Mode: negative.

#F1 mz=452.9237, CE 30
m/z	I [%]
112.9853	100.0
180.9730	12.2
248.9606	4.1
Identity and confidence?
Probably not a sample metabolite as such: salt cluster ion, C7H7O14Na6-. Confidence 0.96. tR 16.8 min.

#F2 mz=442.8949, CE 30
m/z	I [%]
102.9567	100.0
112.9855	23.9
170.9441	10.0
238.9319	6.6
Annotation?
Reads as inorganic or metal-containing ion. Confidence 0.80. tR 16.8 min.

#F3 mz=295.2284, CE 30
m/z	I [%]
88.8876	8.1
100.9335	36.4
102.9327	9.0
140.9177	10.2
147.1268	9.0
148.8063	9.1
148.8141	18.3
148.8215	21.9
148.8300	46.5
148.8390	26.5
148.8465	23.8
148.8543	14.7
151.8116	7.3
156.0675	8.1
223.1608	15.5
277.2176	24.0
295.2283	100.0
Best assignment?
The ion is C18H31O3-. Much of the strong signal is not assigned to this ion. tR 16.8 min.

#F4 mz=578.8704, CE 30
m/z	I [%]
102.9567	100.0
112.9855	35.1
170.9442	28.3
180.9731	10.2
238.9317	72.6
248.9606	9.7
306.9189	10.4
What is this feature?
Reads as inorganic or metal-containing ion. Confidence 0.80. tR 16.8 min.

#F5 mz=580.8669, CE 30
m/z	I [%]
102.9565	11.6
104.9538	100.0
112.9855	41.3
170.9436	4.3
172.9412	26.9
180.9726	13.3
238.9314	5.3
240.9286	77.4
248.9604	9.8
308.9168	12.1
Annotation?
Reads as inorganic or metal-containing ion. Confidence 0.80. tR 16.8 min.

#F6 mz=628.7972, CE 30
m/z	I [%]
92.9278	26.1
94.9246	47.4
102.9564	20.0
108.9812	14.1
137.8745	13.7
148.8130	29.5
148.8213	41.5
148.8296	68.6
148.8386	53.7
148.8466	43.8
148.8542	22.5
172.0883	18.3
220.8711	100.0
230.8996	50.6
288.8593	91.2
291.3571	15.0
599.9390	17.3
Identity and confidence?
Reads as inorganic or metal-containing ion. Confidence 0.80. tR 16.8 min.

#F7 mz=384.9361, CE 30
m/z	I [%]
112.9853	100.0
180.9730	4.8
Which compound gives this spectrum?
Probably not a sample metabolite as such: salt cluster ion, C6O6F9Na2-. Confidence 0.96. tR 16.8 min.

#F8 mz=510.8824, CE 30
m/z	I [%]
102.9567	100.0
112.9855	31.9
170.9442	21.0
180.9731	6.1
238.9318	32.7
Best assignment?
Reads as inorganic or metal-containing ion. Confidence 0.80. tR 16.8 min.

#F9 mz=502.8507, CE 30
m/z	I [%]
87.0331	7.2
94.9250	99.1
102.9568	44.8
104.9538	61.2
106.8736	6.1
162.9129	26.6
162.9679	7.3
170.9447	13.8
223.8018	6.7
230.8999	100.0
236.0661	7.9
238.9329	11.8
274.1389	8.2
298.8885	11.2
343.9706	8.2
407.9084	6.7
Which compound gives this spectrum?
Reads as inorganic or metal-containing ion. Confidence 0.80. tR 16.8 min.

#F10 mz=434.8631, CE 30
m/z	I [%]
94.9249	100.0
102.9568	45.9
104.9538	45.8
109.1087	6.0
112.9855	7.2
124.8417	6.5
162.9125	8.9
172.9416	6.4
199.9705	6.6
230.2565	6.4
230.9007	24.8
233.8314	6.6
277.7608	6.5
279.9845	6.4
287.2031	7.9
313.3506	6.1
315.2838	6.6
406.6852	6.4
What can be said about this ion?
Reads as inorganic or metal-containing ion. Confidence 0.80. tR 16.8 min.

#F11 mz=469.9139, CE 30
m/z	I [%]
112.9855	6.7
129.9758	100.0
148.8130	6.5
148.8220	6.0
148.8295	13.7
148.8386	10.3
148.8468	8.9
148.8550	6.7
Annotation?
Reads as inorganic or metal-containing ion. Confidence 0.80. tR 16.9 min.

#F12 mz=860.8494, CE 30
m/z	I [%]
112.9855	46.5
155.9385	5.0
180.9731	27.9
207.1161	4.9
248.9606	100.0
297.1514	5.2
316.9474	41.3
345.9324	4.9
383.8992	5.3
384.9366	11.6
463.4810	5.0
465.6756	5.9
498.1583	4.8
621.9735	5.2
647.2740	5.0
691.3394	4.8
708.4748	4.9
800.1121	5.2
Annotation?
Probably not a sample metabolite as such: salt cluster ion, C13H9O22F6Na10-. Confidence 0.63. tR 16.9 min.

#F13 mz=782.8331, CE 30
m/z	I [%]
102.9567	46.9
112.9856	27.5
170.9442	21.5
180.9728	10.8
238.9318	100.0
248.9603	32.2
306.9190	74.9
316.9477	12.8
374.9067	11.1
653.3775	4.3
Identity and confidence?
Probably not a sample metabolite as such: salt cluster ion, C11H11O22ClNa11-. Confidence 0.92. tR 16.9 min.

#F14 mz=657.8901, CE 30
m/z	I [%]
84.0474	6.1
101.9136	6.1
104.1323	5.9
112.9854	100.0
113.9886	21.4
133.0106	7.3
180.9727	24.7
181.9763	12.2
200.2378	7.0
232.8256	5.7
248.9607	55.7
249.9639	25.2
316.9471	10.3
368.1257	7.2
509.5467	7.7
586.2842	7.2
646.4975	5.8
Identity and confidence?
Reads as inorganic or metal-containing ion. Confidence 0.80. tR 16.9 min.

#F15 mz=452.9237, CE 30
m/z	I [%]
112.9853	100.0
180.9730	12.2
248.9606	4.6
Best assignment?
Probably not a sample metabolite as such: salt cluster ion, C7H7O14Na6-. Confidence 0.96. tR 16.9 min.

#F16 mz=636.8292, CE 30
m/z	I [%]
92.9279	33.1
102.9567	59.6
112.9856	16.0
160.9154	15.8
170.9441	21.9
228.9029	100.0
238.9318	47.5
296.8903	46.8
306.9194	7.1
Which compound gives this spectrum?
Reads as inorganic or metal-containing ion. Confidence 0.80. tR 16.9 min.

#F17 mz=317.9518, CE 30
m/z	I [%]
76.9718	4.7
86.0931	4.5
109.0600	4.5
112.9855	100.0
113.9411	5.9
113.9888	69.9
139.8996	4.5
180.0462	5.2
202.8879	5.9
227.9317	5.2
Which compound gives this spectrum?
Reads as inorganic or metal-containing ion. This scan alone may not settle the call. Confidence 0.78. tR 16.9 min.

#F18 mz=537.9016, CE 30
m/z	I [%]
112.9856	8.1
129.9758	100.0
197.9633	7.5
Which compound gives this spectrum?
Reads as inorganic or metal-containing ion. Confidence 0.80. tR 16.9 min.

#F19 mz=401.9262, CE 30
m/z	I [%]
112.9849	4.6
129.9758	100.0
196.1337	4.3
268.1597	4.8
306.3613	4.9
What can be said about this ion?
Reads as inorganic or metal-containing ion. This scan alone may not settle the call. Confidence 0.78. tR 16.9 min.

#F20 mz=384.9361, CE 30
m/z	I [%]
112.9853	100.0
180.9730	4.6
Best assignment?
Probably not a sample metabolite as such: salt cluster ion, C6O6F9Na2-. Confidence 0.96. tR 16.9 min.

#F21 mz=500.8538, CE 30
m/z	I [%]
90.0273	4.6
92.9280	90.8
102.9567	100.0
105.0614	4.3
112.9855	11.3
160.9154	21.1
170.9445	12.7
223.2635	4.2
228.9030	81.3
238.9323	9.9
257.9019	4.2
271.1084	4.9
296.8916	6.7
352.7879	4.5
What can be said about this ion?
Reads as inorganic or metal-containing ion. Confidence 0.80. tR 17.0 min.

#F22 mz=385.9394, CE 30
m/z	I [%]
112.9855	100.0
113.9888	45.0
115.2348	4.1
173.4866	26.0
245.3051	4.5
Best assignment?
Reads as inorganic or metal-containing ion. This scan alone may not settle the call. Confidence 0.78. tR 17.0 min.

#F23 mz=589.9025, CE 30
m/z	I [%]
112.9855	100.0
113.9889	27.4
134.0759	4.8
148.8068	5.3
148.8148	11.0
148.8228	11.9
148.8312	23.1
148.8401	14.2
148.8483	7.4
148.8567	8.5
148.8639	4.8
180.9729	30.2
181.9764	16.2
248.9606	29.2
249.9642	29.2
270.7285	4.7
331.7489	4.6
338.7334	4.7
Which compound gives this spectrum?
Reads as inorganic or metal-containing ion. Confidence 0.80. tR 17.0 min.

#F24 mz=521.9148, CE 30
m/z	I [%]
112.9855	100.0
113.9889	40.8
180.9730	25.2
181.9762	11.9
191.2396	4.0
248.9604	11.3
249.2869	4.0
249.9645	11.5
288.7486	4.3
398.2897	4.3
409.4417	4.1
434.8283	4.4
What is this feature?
Reads as inorganic or metal-containing ion. Confidence 0.80. tR 17.0 min.

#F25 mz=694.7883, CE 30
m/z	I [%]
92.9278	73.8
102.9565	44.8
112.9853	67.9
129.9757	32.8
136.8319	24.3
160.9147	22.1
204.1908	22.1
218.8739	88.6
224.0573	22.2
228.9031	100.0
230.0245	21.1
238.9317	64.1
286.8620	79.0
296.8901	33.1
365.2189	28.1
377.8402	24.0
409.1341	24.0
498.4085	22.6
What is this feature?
Reads as inorganic or metal-containing ion. Confidence 0.80. tR 17.0 min.

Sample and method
Species: Helicoverpa armigera
Mass spectrometer: Thermo Fusion Tribrid Orbitrap
Study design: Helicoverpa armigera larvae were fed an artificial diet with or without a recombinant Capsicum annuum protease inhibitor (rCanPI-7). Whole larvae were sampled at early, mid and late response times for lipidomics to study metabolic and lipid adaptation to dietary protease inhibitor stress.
Material: whole larvae
Time: mid response (12-24 h)
Method: negative mode
Medium: artificial diet
Treatment: artificial diet (control)
Project: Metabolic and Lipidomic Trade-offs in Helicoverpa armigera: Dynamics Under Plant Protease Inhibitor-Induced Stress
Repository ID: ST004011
